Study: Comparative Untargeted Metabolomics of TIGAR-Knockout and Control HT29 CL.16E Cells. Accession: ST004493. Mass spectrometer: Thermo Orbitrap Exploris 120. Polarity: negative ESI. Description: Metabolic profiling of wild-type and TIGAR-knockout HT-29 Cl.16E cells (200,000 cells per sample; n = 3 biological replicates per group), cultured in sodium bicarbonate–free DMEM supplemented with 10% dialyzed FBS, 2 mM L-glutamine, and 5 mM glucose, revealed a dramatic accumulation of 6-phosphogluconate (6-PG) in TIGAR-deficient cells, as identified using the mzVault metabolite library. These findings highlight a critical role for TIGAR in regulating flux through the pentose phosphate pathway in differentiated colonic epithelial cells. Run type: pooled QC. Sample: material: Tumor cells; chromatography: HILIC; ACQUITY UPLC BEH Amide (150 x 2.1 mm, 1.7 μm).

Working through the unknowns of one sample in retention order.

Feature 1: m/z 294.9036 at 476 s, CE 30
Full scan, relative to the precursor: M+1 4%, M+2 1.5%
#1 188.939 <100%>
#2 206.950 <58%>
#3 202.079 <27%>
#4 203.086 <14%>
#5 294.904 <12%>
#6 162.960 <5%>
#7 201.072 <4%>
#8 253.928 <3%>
Reads as inorganic or metal-containing ion. (p = 0.80)

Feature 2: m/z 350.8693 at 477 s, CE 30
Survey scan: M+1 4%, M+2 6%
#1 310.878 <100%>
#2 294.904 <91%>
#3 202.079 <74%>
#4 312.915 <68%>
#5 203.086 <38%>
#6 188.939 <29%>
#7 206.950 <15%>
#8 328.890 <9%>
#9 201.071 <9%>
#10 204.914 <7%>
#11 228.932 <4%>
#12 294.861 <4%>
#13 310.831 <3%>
Reads as inorganic or metal-containing ion. (p = 0.80)

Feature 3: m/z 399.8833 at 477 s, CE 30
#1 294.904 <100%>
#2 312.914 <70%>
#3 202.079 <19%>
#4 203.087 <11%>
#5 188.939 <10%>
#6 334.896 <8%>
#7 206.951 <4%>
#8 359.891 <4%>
Reads as inorganic or metal-containing ion. (p = 0.80)

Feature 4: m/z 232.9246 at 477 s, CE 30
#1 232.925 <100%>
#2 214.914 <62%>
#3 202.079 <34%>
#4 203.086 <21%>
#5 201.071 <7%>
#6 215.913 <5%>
Reads as inorganic or metal-containing ion. (p = 0.80)

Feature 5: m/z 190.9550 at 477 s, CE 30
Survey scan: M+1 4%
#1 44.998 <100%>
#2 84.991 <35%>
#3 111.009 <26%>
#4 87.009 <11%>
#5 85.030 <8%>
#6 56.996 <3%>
Not annotated.

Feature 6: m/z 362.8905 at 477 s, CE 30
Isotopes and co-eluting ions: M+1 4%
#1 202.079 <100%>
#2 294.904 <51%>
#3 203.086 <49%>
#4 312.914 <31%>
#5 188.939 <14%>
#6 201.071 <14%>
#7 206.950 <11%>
Reads as inorganic or metal-containing ion. (p = 0.80)

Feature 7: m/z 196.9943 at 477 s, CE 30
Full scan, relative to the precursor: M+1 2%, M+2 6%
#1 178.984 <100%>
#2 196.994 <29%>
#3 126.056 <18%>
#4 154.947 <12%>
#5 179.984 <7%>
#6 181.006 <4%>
Candidate ion formulas, none certain: C5H9O4S2- (43% of fragment height). Neutral losses: H2O to 178.984, C3H6 to 154.947.

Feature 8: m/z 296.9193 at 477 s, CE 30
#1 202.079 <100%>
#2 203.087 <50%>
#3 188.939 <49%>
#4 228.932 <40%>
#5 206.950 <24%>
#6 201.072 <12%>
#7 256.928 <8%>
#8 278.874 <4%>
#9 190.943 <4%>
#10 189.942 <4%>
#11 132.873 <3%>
Reads as inorganic or metal-containing ion. (p = 0.80)

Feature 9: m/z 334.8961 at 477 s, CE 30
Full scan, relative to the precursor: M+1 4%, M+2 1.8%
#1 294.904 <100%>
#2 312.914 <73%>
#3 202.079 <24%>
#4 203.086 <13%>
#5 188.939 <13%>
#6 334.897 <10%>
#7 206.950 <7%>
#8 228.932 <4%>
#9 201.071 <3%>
Reads as inorganic or metal-containing ion. (p = 0.80)

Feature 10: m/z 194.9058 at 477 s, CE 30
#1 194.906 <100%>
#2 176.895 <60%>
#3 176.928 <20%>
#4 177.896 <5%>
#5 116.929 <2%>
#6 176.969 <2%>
Reads as inorganic or metal-containing ion. (p = 0.80)

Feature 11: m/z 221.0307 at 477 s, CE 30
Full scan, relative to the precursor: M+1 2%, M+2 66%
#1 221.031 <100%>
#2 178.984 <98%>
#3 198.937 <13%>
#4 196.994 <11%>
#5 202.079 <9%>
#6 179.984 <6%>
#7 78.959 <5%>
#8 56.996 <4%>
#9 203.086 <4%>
Candidate ion formulas, none certain: C7H9O8- (37% of fragment height). Top candidate: [M-H]- of C7H10O8. Neutral losses: C3H6 to 178.984.

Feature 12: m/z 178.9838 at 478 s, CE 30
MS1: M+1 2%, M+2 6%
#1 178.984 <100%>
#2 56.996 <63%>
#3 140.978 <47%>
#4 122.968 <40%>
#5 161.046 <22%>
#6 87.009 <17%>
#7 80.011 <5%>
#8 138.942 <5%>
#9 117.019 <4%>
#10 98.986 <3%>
Not annotated.

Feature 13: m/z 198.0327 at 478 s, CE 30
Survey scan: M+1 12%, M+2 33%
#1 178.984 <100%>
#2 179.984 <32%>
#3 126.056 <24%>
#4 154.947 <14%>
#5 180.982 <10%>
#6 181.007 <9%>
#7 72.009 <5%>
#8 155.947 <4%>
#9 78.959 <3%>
Reads as inorganic or metal-containing ion. (p = 0.80)

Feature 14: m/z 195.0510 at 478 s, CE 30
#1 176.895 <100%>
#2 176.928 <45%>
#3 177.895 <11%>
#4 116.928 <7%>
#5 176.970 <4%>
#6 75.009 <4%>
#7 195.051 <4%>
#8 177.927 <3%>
Ion formula probably C6H11O7-. The spectrum may be mixed.

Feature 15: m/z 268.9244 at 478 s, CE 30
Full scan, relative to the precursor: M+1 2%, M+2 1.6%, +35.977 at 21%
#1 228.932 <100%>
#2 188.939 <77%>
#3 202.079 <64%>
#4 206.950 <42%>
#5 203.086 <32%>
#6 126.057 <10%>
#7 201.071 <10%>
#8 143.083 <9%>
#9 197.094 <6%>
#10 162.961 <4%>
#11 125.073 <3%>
Reads as inorganic or metal-containing ion. (p = 0.80)

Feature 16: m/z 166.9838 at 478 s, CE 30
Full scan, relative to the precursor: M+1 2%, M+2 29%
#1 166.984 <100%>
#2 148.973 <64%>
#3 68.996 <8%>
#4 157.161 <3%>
Reads as inorganic or metal-containing ion. A better scan would help confirm this. (p = 0.78)

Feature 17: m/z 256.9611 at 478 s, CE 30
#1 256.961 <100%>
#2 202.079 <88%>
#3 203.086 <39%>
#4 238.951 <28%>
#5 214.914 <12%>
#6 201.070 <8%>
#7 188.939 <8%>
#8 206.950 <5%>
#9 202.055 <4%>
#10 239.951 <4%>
Neutral losses: H2O to 238.951, C3H6 to 214.914.

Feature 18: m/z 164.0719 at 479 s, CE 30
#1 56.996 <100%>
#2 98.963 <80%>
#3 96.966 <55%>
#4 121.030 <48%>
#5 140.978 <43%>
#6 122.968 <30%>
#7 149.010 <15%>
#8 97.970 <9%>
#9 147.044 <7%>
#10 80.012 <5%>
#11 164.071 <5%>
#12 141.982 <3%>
Ion formula probably C9H10NO2-. The spectrum may be mixed.

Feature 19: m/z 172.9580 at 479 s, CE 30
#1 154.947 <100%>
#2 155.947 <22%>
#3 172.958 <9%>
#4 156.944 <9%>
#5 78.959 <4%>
Reads as inorganic or metal-containing ion. (p = 0.65)

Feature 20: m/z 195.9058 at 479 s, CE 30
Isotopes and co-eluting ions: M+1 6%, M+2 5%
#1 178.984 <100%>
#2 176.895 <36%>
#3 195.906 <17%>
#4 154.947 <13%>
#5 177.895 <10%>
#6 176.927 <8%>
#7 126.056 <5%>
Reads as inorganic or metal-containing ion. (p = 0.80)

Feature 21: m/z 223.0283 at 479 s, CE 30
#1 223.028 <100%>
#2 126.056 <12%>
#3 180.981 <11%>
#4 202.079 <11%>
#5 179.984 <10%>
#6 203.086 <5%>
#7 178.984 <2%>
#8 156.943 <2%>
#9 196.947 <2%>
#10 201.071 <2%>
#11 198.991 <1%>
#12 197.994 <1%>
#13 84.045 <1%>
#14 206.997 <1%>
Neutral losses: C3H6 to 180.981. Small ions: 84.045 C4H6NO-.

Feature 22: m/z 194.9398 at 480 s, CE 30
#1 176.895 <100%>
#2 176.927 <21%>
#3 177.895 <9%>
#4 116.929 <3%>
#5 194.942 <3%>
Reads as inorganic or metal-containing ion. (p = 0.80) The spectrum may be mixed.

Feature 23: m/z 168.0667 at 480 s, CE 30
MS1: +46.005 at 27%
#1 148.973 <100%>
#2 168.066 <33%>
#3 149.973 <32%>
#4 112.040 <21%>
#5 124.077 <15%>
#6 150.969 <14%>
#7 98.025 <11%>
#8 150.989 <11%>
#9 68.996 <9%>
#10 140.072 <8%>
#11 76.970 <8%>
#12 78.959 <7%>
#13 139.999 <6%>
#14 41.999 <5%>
Ion formula probably C8H10NO3-. The call may need more than this one scan.

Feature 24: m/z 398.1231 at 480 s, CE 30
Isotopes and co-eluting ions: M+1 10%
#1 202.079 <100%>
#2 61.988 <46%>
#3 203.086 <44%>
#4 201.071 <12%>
Candidate ion formulas, none certain: C14H25NO10P- (82% of fragment height).

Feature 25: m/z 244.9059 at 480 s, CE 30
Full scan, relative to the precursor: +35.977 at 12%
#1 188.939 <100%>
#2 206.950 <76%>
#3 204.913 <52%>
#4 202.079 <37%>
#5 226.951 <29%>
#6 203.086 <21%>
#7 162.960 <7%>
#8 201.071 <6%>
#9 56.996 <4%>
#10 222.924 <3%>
Reads as inorganic or metal-containing ion. (p = 0.80)

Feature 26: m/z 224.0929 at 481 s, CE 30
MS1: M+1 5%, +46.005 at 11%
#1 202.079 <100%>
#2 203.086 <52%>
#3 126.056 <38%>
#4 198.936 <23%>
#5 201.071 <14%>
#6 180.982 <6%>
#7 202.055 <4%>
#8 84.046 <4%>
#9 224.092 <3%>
Ion formula probably C11H14NO4-. This ion alone may not settle the call. Some main peaks are unassigned, so the spectrum may be mixed.

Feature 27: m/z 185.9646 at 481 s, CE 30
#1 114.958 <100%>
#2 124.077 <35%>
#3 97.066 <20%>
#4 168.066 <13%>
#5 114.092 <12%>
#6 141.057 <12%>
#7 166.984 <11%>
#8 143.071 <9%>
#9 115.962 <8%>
Not annotated. The spectrum may be mixed.

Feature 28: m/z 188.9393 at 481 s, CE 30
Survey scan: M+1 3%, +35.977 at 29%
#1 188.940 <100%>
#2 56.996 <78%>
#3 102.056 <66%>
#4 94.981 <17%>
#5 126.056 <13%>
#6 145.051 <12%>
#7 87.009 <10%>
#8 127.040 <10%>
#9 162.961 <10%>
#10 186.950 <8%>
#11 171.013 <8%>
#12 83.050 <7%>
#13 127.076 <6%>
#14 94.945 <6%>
Unknown.

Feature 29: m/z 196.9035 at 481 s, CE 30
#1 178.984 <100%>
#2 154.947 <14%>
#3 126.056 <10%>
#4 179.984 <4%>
Reads as inorganic or metal-containing ion. (p = 0.80) The spectrum may be mixed.
